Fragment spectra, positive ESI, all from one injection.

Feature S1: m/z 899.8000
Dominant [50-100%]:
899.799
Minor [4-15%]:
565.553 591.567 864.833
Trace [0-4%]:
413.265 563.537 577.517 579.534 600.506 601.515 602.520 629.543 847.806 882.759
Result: Tentatively the lipid HexCer 47:1;O2 (C53H103NO8, [M+NH4]+). This scan alone may not settle the call. Eluted at 677 s.
Annotated peaks: 899.799 precursor; 629.543 C36H73N2O6+; 601.515 C34H69N2O6+; 591.567 C39H75O3+; 579.534 C37H71O4+; 577.517 C32H69N2O6+; 565.553 C37H73O3+; 563.537 C37H71O3+

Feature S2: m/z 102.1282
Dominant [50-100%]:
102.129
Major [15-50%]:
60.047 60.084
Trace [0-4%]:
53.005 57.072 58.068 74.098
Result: Ion formula probably C6H16N+. Eluted at 680 s.

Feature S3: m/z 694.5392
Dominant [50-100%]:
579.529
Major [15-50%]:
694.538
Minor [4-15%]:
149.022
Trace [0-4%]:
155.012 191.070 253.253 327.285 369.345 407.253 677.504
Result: Composition C37H77NO8P+; not identified further. Eluted at 681 s.

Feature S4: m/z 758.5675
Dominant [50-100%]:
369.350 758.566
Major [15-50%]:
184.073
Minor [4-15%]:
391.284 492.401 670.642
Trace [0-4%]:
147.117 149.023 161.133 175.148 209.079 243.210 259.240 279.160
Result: Ion formula probably C42H81NO8P+. Eluted at 683 s.
Annotated peaks: 758.566 precursor; 391.284 C24H39O4+; 369.350 C27H45+; 184.073 C5H15NO4P+

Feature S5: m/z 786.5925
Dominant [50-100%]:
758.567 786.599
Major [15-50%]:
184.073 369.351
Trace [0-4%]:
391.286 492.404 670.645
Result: Ion formula probably C44H85NO8P+. Likely class: Glycerophospholipids. Eluted at 683 s.
Annotated peaks: 786.599 precursor; 758.567 C42H81NO8P+ loss of C2H4; 369.351 C27H45+; 184.073 C5H15NO4P+

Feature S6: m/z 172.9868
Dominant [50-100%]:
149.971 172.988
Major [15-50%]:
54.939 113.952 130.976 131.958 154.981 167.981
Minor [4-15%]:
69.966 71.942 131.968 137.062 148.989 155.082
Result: Reads as inorganic or metal-containing ion. Eluted at 701 s.

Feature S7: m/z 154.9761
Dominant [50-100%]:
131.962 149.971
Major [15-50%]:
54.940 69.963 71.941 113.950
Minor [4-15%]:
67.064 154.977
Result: Reads as inorganic or metal-containing ion. Eluted at 710 s.

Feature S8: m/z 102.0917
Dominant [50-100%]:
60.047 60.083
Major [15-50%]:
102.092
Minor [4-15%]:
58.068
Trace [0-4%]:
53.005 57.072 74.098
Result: Ion formula probably C5H12NO+. Eluted at 737 s.

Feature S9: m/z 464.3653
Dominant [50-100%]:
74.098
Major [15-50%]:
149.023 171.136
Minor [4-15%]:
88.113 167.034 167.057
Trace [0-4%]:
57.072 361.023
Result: By mass alone: 88.113 C5H14N+, 74.098 C4H12N+. Eluted at 754 s.

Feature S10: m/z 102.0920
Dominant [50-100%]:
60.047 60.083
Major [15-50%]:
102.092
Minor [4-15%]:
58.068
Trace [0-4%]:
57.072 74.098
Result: Ion formula probably C5H12NO+. Eluted at 823 s.

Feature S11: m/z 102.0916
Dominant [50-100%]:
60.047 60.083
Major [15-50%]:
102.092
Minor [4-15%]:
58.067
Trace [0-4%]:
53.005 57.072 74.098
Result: Ion formula probably C5H12NO+. Eluted at 866 s.

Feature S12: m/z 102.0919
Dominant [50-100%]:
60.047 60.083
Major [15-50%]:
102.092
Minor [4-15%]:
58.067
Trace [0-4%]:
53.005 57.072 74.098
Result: Ion formula probably C5H12NO+. Eluted at 909 s.

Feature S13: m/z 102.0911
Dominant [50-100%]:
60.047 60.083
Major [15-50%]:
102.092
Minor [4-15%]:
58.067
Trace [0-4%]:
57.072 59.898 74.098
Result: Ion formula probably C5H12NO+. Eluted at 965 s.

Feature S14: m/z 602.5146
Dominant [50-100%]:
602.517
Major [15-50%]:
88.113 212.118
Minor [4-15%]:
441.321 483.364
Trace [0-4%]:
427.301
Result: Formula candidates: C38H68NO4+ (63% of fragment height). By mass alone: 88.113 C5H14N+. Eluted at 1008 s.

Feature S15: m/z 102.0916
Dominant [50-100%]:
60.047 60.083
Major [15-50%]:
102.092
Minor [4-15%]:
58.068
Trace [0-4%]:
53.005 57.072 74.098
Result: Ion formula probably C5H12NO+. Eluted at 1015 s.

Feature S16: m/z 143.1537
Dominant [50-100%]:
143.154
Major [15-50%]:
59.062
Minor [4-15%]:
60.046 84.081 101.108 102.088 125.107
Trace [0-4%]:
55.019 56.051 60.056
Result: Ion C8H19N2+, likely [M+H]+ of C8H18N2; structure open. Eluted at 1092 s.

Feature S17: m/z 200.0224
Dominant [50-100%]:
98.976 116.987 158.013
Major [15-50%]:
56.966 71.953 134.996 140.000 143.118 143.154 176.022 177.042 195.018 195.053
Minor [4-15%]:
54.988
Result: Probably not a sample metabolite as such: calcium adduct ion, CaC6H10NO4+. Eluted at 1092 s.

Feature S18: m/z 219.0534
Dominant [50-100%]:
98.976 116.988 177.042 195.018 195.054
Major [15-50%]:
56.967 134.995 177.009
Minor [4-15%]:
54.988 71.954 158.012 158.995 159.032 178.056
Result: Mass differences fit C2H2O to 177.042, C3H6 to 177.009, C2H4O2 to 159.032. Eluted at 1093 s.

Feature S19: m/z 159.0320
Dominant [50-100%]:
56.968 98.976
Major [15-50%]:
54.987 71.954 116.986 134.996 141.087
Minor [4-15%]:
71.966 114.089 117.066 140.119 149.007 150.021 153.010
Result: Reads as inorganic or metal-containing ion. Eluted at 1096 s.

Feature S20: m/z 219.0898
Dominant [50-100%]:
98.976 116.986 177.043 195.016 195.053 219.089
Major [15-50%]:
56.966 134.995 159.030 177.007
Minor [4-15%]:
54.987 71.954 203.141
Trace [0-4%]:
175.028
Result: Reads as metal adduct ion. Eluted at 1102 s.

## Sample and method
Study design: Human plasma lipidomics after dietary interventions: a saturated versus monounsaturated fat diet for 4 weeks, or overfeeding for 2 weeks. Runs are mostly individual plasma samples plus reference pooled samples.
Run type: pooled QC
Data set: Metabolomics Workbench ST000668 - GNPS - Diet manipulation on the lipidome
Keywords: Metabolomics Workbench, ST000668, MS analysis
